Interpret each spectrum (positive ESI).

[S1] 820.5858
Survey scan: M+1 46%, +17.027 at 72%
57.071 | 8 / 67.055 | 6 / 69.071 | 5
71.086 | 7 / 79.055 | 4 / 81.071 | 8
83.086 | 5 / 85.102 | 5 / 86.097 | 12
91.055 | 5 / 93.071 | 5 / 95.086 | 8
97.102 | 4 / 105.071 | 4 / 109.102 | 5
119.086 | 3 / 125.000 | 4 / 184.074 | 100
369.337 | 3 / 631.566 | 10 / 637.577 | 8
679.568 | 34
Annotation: Composition C47H83NO8P+; not identified further. Likely class: Glycerophospholipids. This scan alone may not settle the call. Observed at 11.3 min.
Assigned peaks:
- 57.071 C4H9+
- 67.055 C5H7+
- 69.071 C5H9+
- 71.086 C5H11+
- 79.055 C6H7+
- 81.071 C6H9+
- 83.086 C6H11+
- 85.102 C6H13+
- 86.097 C5H12N+
- 91.055 C7H7+
- 93.071 C7H9+
- 95.086 C7H11+
- 105.071 C8H9+
- 109.102 C8H13+
- 184.074 C5H15NO4P+
- 631.566 C41H75O4+
- 637.577 C40H77O5+

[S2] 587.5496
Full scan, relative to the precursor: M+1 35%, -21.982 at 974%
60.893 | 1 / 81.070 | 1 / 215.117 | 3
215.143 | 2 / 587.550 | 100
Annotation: Composition C36H72N2NaO2+; not identified further. This ion alone may not settle the call. Observed at 11.7 min.

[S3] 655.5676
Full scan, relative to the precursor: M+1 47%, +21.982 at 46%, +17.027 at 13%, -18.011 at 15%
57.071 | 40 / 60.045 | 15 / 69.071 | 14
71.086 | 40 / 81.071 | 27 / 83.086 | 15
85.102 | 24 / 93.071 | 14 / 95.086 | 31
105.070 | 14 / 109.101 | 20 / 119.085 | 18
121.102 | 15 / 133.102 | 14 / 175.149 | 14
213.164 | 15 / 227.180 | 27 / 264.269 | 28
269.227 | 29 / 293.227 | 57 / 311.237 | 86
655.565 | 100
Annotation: Low-mass fragments fit 133.102 C10H13+, 121.102 C9H13+, 119.085 C9H11+, 109.101 C8H13+, 105.070 C8H9+, 95.086 C7H11+, 93.071 C7H9+, 85.102 C6H13+, 83.086 C6H11+, 81.071 C6H9+, 71.086 C5H11+, 69.071 C5H9+, 60.045 C2H6NO+, 57.071 C4H9+. Observed at 12.3 min.

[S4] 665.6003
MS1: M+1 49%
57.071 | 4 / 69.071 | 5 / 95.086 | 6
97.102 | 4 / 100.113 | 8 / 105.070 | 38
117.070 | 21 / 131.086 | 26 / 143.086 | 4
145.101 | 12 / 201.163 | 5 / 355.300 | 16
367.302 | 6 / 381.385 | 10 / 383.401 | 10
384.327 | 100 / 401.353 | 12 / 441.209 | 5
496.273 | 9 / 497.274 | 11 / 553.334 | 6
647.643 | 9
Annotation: Ion formula probably C44H77N2O2+. Observed at 11.9 min.
Possible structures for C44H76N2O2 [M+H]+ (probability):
- CCCCCCCCC=CCCCCCCCC(=O)NCc1cccc(CNC(=O)CCCCCCCC=CCCCCCCCC)c1 0.08
- CCCCCCCCC=CCCCCCCCC(=O)NCc1ccc(CNC(=O)CCCCCCCC=CCCCCCCCC)cc1 0.05
- something else 0.87
Assigned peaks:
- 57.071 C4H9+
- 69.071 C5H9+
- 95.086 C7H11+
- 97.102 C7H13+
- 100.113 C6H14N+
- 105.070 C8H9+
- 117.070 C9H9+
- 131.086 C10H11+
- 143.086 C11H11+
- 145.101 C11H13+
- 355.300 C25H39O+
- 367.302 C26H39O+
- 381.385 C24H49N2O+
- 383.401 C24H51N2O+
- 384.327 C26H42NO+
- 401.353 C26H45N2O+

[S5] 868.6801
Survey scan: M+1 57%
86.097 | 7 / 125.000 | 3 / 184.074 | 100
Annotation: Ion C50H95NO8P+, likely [M+H]+ of C50H94NO8P; structure open. Observed at 12.0 min.
Assigned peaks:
- 86.097 C5H12N+
- 184.074 C5H15NO4P+

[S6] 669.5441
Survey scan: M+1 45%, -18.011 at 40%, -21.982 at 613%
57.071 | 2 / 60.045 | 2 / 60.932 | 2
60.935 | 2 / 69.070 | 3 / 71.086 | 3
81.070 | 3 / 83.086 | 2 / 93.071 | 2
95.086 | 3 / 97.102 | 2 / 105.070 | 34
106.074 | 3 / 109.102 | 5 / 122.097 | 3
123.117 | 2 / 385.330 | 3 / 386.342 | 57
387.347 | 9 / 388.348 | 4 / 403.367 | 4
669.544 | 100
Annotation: Low-mass fragments fit 122.097 C8H12N+, 109.102 C8H13+, 105.070 C8H9+, 95.086 C7H11+. Observed at 12.3 min.

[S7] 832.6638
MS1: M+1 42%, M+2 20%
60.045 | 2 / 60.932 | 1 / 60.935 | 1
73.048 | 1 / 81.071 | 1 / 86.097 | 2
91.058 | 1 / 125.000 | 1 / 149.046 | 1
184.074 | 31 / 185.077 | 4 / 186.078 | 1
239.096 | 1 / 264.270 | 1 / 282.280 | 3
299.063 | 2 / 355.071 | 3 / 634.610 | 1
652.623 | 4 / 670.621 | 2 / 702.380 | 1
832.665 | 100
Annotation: Low-mass fragments fit 86.097 C5H12N+, 60.045 C2H6NO+. Observed at 12.2 min.

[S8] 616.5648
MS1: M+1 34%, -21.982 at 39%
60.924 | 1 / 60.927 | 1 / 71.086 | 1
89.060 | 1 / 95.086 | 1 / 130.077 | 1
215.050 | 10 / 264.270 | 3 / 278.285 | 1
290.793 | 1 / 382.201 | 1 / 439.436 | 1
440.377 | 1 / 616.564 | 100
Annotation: Low-mass fragments fit 95.086 C7H11+, 89.060 C4H9O2+, 71.086 C5H11+. Observed at 12.1 min.

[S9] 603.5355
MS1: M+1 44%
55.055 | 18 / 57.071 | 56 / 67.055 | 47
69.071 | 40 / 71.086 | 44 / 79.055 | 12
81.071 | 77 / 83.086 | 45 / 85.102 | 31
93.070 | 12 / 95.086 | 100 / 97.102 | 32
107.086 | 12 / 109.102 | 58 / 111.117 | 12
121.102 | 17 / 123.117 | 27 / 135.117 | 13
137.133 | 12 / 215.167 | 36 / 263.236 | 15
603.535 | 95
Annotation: Ion C39H71O4+, likely [M+H-H2O]+ of C39H72O5; structure open. Likely class: Glycerolipids. Observed at 12.0 min.
Assigned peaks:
- 55.055 C4H7+
- 57.071 C4H9+
- 67.055 C5H7+
- 69.071 C5H9+
- 71.086 C5H11+
- 79.055 C6H7+
- 81.071 C6H9+
- 83.086 C6H11+
- 85.102 C6H13+
- 93.070 C7H9+
- 95.086 C7H11+
- 97.102 C7H13+
- 107.086 C8H11+
- 109.102 C8H13+
- 111.117 C8H15+
- 121.102 C9H13+
- 123.117 C9H15+
- 135.117 C10H15+
- 137.133 C10H17+
- 603.535 C39H71O4+ (precursor)

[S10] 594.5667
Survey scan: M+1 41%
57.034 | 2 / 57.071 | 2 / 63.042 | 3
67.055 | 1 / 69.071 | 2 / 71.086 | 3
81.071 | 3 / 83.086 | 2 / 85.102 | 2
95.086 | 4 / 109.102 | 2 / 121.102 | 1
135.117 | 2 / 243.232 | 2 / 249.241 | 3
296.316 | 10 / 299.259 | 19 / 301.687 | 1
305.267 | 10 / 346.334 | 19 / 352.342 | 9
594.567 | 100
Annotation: Low-mass fragments fit 135.117 C10H15+, 121.102 C9H13+, 109.102 C8H13+, 95.086 C7H11+, 85.102 C6H13+, 83.086 C6H11+, 81.071 C6H9+, 71.086 C5H11+, 69.071 C5H9+, 67.055 C5H7+, 57.071 C4H9+, 57.034 C3H5O+. Observed at 11.6 min.

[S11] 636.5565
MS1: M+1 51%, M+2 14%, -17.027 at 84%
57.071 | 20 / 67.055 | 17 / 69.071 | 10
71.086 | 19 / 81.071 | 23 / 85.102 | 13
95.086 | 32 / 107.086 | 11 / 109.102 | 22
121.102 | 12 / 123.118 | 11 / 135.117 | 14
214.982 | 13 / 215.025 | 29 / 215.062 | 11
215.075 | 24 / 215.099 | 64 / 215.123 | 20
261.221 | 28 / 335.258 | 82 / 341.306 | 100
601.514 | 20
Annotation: Ion C39H74NO5+, likely [M+NH4]+ of C39H70O5; structure open. Likely class: Glycerolipids. Observed at 11.6 min.
Assigned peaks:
- 57.071 C4H9+
- 67.055 C5H7+
- 69.071 C5H9+
- 71.086 C5H11+
- 81.071 C6H9+
- 85.102 C6H13+
- 95.086 C7H11+
- 107.086 C8H11+
- 109.102 C8H13+
- 121.102 C9H13+
- 123.118 C9H15+
- 135.117 C10H15+
- 261.221 C18H29O+
- 335.258 C21H35O3+
- 341.306 C21H41O3+

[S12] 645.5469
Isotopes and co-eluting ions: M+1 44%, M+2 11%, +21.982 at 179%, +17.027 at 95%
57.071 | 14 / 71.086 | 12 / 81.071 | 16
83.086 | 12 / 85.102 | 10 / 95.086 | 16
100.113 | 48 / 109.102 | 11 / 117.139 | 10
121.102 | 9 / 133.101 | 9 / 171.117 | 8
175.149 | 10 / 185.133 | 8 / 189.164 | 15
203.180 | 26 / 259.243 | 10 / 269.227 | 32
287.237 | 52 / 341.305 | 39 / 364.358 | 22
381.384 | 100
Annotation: Composition C41H73O5+; not identified further. Likely class: Glycerolipids. This ion alone may not settle the call. Observed at 11.8 min.
Assigned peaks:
- 57.071 C4H9+
- 71.086 C5H11+
- 81.071 C6H9+
- 83.086 C6H11+
- 85.102 C6H13+
- 95.086 C7H11+
- 109.102 C8H13+
- 121.102 C9H13+
- 133.101 C10H13+
- 171.117 C13H15+
- 175.149 C13H19+
- 185.133 C14H17+
- 189.164 C14H21+
- 203.180 C15H23+
- 259.243 C19H31+
- 269.227 C20H29+
- 287.237 C20H31O+
- 341.305 C21H41O3+

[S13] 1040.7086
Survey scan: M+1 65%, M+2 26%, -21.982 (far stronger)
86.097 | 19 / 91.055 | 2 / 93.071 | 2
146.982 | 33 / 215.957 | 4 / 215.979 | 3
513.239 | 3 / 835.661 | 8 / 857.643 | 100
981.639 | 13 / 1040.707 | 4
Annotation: Mass differences fit C3H9N to 981.639. Low-mass fragments fit 86.097 C5H12N+. Observed at 11.6 min.

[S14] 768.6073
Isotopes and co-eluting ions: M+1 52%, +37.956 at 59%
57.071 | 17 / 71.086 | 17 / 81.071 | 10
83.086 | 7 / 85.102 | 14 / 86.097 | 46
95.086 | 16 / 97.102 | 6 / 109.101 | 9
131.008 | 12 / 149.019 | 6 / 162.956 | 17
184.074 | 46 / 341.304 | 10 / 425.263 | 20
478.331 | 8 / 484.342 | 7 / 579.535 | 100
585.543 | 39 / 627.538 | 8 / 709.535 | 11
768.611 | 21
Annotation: Mass differences fit C3H9N to 709.535. Low-mass fragments fit 109.101 C8H13+, 97.102 C7H13+, 95.086 C7H11+, 86.097 C5H12N+, 85.102 C6H13+, 83.086 C6H11+, 81.071 C6H9+, 71.086 C5H11+, 57.071 C4H9+. Observed at 11.4 min.

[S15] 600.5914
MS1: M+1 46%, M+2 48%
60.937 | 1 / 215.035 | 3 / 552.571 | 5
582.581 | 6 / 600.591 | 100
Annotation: Reads as inorganic or metal-containing ion. Observed at 12.2 min.

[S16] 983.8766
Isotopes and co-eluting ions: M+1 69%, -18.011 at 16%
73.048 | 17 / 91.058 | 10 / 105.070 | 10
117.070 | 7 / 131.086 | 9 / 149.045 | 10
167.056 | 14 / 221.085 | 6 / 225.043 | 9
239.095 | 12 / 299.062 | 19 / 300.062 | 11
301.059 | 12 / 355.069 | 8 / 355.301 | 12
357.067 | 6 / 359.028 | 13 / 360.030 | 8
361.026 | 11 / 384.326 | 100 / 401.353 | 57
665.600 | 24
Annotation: Low-mass fragments fit 131.086 C10H11+, 117.070 C9H9+, 105.070 C8H9+. Observed at 11.8 min.

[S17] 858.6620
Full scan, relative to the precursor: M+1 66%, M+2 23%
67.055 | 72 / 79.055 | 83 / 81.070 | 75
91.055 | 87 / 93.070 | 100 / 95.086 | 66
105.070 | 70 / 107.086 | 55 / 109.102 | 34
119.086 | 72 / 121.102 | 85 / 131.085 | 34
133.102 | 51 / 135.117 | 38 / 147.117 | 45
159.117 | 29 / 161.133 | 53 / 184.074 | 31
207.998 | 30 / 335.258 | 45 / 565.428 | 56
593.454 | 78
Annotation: Low-mass fragments fit 161.133 C12H17+, 159.117 C12H15+, 147.117 C11H15+, 135.117 C10H15+, 133.102 C10H13+, 131.085 C10H11+, 121.102 C9H13+, 119.086 C9H11+, 109.102 C8H13+, 107.086 C8H11+, 105.070 C8H9+, 95.086 C7H11+, 93.070 C7H9+, 91.055 C7H7+, 81.070 C6H9+, 79.055 C6H7+, 67.055 C5H7+. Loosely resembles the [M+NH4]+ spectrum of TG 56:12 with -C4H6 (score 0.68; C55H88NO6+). Observed at 12.1 min.

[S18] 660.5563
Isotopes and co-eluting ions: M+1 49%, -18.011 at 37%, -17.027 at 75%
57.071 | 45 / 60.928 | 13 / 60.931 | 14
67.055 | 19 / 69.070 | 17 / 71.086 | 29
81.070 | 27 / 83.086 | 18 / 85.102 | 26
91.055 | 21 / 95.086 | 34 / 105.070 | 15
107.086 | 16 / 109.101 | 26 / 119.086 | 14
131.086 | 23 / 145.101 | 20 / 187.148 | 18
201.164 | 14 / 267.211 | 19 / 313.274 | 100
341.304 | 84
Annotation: Ion C41H74NO5+, likely [M+NH4]+ of C41H70O5; structure open. Likely class: Glycerolipids. Observed at 11.4 min.
Assigned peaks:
- 57.071 C4H9+
- 67.055 C5H7+
- 69.070 C5H9+
- 71.086 C5H11+
- 81.070 C6H9+
- 83.086 C6H11+
- 85.102 C6H13+
- 91.055 C7H7+
- 95.086 C7H11+
- 105.070 C8H9+
- 107.086 C8H11+
- 109.101 C8H13+
- 119.086 C9H11+
- 131.086 C10H11+
- 145.101 C11H13+
- 187.148 C14H19+
- 201.164 C15H21+
- 267.211 C20H27+
- 313.274 C19H37O3+

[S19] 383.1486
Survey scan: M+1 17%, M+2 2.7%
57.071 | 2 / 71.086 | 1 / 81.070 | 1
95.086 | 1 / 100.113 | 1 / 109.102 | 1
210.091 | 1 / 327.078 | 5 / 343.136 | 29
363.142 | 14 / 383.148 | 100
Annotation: Mass differences fit HF to 363.142. Low-mass fragments fit 57.071 C4H9+. Observed at 11.8 min.

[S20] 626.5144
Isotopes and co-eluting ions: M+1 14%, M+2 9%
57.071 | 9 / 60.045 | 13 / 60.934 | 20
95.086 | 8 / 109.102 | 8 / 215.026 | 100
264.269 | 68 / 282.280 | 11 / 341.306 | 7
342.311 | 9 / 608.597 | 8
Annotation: Ion formula probably C40H68NO4+. Observed at 11.6 min.

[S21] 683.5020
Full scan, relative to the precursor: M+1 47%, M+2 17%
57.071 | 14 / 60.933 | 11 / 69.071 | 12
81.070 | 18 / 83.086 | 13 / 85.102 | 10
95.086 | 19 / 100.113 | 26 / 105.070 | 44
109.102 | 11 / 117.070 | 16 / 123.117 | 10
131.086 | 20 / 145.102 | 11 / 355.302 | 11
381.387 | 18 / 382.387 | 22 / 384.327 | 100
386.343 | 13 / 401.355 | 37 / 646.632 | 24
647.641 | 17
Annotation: Ion formula probably C41H72KO5+. Observed at 11.9 min.
Assigned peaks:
- 57.071 C4H9+
- 69.071 C5H9+
- 81.070 C6H9+
- 83.086 C6H11+
- 85.102 C6H13+
- 95.086 C7H11+
- 105.070 C8H9+
- 109.102 C8H13+
- 117.070 C9H9+
- 123.117 C9H15+
- 131.086 C10H11+
- 145.102 C11H13+
- 355.302 C25H39O+
- 401.355 C26H50K+

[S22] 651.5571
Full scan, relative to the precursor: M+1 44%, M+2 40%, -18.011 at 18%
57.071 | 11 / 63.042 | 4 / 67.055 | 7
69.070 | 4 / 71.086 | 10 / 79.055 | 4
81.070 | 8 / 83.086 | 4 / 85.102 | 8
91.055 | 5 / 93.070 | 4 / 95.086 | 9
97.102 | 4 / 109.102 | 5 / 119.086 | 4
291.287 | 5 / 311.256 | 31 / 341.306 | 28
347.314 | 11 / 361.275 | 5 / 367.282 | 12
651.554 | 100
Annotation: Low-mass fragments fit 119.086 C9H11+, 109.102 C8H13+, 97.102 C7H13+, 95.086 C7H11+, 93.070 C7H9+, 91.055 C7H7+, 85.102 C6H13+, 83.086 C6H11+, 81.070 C6H9+, 79.055 C6H7+, 71.086 C5H11+, 69.070 C5H9+, 67.055 C5H7+, 57.071 C4H9+. Observed at 11.9 min.

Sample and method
Sample origin: Danio rerio
MS platform: Thermo Q Exactive HF-X Orbitrap
Genotype: tango2 mutant
Time: 4 weeks
Method: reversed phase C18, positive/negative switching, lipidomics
Material: muscle
Sample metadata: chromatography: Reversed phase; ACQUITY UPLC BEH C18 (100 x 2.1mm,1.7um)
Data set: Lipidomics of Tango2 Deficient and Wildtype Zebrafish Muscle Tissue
